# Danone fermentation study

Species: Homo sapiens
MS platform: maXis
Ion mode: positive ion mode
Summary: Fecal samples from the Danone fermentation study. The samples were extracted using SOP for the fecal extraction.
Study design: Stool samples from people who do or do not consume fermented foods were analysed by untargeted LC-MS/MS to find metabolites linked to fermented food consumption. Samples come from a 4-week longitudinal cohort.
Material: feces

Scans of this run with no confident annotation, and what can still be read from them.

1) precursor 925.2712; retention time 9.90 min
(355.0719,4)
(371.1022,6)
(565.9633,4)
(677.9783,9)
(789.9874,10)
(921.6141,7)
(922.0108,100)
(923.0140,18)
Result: Likely siloxane background ion. A better scan would help confirm this.

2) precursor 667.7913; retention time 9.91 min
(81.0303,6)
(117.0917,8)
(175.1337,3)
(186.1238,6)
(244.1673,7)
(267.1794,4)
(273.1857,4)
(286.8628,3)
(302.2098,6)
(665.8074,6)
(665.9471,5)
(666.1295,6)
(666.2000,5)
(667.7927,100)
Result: Likely inorganic or metal-containing ion. A better scan would help confirm this.

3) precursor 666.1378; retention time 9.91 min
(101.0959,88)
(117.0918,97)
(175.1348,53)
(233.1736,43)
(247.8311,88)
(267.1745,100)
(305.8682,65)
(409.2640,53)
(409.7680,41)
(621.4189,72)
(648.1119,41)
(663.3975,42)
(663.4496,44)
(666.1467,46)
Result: Likely inorganic or metal-containing ion. A better scan would help confirm this.

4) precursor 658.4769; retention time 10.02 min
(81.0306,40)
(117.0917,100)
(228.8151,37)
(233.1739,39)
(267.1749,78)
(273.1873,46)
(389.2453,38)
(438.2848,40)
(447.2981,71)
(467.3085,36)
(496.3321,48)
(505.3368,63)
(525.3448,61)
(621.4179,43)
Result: By mass alone: 117.0917 C6H13O2+.

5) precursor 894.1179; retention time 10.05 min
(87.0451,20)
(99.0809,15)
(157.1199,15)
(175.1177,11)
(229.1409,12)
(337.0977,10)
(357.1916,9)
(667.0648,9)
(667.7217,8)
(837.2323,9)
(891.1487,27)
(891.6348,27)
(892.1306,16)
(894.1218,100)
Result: By mass alone: 99.0809 C6H11O+.

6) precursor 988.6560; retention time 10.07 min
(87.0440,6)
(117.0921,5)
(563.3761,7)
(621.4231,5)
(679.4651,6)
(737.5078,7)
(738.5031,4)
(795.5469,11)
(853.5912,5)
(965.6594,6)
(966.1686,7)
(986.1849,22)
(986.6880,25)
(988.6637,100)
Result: By mass alone: 87.0440 C4H7O2+.

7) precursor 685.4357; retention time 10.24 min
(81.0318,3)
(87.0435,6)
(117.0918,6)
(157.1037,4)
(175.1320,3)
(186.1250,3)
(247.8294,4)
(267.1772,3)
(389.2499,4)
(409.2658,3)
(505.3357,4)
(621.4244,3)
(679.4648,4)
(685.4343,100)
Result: Tentative composition C42H63NaO4P+. Another ion of the same compound would help confirm this.

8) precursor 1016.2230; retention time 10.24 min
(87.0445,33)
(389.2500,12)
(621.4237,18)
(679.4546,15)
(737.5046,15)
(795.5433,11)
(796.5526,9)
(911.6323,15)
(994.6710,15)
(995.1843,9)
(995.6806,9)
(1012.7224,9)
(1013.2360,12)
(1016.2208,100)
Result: By mass alone: 87.0445 C4H7O2+.

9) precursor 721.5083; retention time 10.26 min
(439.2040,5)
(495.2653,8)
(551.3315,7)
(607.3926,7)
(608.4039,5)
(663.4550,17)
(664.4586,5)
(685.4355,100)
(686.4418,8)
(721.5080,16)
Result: Tentative composition C44H70N2O4P+. Another ion of the same compound would help confirm this. Some main peaks are unassigned, so the spectrum may be mixed.

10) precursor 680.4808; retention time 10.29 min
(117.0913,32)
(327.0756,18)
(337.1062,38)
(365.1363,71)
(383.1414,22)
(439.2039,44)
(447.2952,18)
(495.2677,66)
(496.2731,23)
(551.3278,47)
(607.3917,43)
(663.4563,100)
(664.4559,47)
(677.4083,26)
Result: [M+NH4]+ of C42H63O4P, probably Tris(2,4-di-tert-butylphenyl)phosphate, CC(C)(C)c1ccc(OP(=O)(Oc2ccc(C(C)(C)C)cc2C(C)(C)C)Oc2ccc(C(C)(C)C)cc2C(C)(C)C)c(C(C)(C)C)c1.

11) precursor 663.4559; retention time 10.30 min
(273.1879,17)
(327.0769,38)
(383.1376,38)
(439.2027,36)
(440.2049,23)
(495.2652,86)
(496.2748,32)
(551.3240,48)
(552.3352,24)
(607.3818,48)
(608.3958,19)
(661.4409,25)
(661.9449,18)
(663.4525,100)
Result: Likely Tris(2,4-di-tert-butylphenyl)phosphate, CC(C)(C)c1ccc(OP(=O)(Oc2ccc(C(C)(C)C)cc2C(C)(C)C)Oc2ccc(C(C)(C)C)cc2C(C)(C)C)c(C(C)(C)C)c1 or a close isomer (C42H63O4P, [M+H]+).

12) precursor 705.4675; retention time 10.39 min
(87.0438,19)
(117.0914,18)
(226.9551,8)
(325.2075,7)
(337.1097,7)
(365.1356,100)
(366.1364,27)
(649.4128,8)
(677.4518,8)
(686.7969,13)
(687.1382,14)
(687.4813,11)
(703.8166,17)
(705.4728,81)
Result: By mass alone: 117.0914 C6H13O2+, 87.0438 C4H7O2+.

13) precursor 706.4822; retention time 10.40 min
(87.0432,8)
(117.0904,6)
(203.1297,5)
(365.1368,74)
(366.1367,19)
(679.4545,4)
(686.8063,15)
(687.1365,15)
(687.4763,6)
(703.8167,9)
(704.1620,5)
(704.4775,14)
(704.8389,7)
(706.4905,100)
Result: By mass alone: 87.0432 C4H7O2+. Tentative formulas, best first: C40H69NO7P+, score 0.16.

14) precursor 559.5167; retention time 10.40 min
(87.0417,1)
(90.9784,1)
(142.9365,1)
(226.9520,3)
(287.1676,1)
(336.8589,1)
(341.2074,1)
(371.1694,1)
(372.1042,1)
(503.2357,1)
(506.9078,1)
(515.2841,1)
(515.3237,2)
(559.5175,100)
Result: Tentative composition C34H68N2NaO2+. Another ion of the same compound would help confirm this.

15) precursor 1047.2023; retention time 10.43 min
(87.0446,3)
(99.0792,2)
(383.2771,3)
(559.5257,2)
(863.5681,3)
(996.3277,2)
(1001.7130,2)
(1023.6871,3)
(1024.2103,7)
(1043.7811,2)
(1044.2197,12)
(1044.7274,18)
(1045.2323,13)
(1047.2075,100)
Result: By mass alone: 87.0446 C4H7O2+.

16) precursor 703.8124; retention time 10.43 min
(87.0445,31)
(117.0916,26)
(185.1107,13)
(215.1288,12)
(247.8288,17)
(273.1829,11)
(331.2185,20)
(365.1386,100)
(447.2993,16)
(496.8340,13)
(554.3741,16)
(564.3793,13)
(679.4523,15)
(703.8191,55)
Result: By mass alone: 117.0916 C6H13O2+, 87.0445 C4H7O2+.

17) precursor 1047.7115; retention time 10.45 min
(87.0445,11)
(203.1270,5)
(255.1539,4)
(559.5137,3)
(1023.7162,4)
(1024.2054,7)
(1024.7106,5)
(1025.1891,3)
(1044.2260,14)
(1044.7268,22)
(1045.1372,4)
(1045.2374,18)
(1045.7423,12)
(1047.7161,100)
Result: By mass alone: 87.0445 C4H7O2+.

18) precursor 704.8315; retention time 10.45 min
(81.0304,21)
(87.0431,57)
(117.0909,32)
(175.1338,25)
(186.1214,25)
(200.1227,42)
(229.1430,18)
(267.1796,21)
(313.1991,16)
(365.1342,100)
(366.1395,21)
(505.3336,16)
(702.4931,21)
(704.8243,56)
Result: By mass alone: 117.0909 C6H13O2+, 87.0431 C4H7O2+.

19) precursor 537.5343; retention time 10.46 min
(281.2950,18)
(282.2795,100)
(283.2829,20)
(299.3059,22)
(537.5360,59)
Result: [M+H]+ of C34H68N2O2; a weak lead is N-[2-(hexadecanoylamino)ethyl]hexadecanamide, CCCCCCCCCCCCCCCC(=O)NCCNC(=O)CCCCCCCCCCCCCCC or something close to it.
Peaks: m/z 281.2950 C18H37N2+ | m/z 282.2795 C18H36NO+ | m/z 299.3059 C18H39N2O+ | m/z 537.5360 C34H69N2O2+ (precursor)
Structure candidates for C34H68N2O2 [M+H]+, most likely first: N-[2-(hexadecanoylamino)ethyl]hexadecanamide, CCCCCCCCCCCCCCCC(=O)NCCNC(=O)CCCCCCCCCCCCCCC: 0.68 | something else: 0.32

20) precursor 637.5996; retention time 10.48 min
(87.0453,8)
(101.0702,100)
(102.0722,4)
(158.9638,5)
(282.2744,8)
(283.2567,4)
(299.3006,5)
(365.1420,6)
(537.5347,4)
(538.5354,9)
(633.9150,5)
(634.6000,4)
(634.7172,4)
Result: Likely inorganic or metal-containing ion. A better scan would help confirm this.

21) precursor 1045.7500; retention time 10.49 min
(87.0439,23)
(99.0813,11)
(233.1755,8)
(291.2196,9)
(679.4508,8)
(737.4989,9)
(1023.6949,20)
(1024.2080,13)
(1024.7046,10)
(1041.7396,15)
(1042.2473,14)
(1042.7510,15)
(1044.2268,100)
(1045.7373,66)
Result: By mass alone: 87.0439 C4H7O2+.

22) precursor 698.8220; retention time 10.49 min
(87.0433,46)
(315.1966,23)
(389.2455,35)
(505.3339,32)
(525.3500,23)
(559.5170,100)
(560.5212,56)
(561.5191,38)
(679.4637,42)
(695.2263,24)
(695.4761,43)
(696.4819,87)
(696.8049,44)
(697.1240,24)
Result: By mass alone: 87.0433 C4H7O2+.

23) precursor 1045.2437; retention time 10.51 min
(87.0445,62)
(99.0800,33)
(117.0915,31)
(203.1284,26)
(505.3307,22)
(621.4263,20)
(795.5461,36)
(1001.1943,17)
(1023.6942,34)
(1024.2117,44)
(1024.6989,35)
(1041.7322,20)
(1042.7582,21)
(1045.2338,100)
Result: By mass alone: 117.0915 C6H13O2+, 87.0445 C4H7O2+.

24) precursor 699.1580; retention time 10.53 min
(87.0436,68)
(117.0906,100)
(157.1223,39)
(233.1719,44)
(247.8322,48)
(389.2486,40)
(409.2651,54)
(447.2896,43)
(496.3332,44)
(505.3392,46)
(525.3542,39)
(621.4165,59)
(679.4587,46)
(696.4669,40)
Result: By mass alone: 157.1223 C9H17O2+, 87.0436 C4H7O2+.

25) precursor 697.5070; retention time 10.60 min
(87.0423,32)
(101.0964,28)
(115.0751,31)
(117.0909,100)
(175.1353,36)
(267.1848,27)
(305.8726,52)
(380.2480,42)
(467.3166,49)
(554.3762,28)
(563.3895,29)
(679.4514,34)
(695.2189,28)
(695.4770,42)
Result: By mass alone: 101.0964 C6H13O+.

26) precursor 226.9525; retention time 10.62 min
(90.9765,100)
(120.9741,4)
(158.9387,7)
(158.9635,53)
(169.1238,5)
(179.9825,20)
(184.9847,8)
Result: Likely inorganic or metal-containing ion.

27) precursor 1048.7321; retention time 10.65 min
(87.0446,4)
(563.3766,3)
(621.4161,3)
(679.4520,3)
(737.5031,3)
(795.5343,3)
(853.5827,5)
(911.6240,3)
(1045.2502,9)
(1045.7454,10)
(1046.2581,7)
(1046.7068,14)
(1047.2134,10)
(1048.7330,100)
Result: By mass alone: 87.0446 C4H7O2+.

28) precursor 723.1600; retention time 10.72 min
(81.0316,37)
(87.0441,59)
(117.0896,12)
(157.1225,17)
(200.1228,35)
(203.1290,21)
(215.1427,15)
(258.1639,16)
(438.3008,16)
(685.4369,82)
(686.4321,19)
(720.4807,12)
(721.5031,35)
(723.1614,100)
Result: By mass alone: 157.1225 C9H17O2+, 87.0441 C4H7O2+.

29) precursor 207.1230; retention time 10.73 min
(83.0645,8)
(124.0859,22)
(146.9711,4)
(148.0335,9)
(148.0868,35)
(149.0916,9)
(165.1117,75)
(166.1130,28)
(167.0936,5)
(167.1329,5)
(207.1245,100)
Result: Tentative composition C10H15N4O+. A better scan would help confirm this.
